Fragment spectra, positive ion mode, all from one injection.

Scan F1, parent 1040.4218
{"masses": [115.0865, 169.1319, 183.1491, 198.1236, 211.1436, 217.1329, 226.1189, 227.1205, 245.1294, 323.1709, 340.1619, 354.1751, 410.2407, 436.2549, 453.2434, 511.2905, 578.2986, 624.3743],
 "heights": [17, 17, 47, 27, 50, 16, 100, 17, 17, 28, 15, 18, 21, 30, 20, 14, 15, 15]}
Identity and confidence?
Low-mass fragments fit 115.0865 C5H11N2O+. Formula: undetermined. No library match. RT = 301 s

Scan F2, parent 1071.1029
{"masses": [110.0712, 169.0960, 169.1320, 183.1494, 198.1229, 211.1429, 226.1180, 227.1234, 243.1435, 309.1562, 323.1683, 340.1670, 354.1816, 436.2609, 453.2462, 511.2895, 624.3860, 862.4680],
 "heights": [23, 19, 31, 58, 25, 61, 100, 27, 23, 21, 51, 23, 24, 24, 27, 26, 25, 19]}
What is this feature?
Low-mass fragments fit 110.0712 C5H8N3+. Formula: undetermined. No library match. RT = 323 s

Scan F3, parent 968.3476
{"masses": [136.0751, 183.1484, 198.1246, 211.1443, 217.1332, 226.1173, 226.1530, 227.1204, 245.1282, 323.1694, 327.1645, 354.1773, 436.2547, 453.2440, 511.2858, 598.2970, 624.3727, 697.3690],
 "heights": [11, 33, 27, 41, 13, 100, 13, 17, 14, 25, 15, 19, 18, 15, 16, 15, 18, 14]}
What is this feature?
Formula: undetermined. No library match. RT = 299 s

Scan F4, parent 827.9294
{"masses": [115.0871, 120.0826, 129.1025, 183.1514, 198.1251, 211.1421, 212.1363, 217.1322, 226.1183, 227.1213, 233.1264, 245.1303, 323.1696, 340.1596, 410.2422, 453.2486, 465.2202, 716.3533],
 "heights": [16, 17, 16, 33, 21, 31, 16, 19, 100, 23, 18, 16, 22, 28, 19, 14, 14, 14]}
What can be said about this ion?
Low-mass fragments fit 129.1025 C6H13N2O+, 115.0871 C5H11N2O+. Formula: undetermined. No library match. RT = 297 s

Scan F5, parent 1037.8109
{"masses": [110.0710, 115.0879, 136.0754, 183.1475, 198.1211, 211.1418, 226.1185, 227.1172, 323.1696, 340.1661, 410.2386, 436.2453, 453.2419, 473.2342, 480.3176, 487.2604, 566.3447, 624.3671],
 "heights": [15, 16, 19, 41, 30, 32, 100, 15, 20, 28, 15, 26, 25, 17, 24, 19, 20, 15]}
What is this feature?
Low-mass fragments fit 110.0710 C5H8N3+. Formula: undetermined. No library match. RT = 314 s

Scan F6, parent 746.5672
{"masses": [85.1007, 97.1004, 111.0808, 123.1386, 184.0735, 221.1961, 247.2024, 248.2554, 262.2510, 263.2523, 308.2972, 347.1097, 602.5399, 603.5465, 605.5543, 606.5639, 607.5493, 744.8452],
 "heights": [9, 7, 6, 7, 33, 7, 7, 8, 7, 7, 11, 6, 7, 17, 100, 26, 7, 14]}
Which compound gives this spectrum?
Composition C41H81NO8P+; not identified further. RT = 589 s

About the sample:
Organism: Homo sapiens
Instrument: maXis
Sample: extract: methanol-water (4:1); material: breast milk; method: positive ESI, C18 RP-UPLC, maXis Impact, 5 uL injection; clinical group: healthy
